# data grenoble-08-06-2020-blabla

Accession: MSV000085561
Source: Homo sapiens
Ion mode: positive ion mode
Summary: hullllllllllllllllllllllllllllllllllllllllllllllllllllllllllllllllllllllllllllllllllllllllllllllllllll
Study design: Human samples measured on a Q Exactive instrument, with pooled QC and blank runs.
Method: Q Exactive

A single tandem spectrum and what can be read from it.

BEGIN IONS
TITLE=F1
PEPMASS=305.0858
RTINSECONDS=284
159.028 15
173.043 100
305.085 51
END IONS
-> C11H14N4NaO5+; most likely C11H14N4O5 as [M+Na]+. No structure assigned. This scan alone may not settle the call.
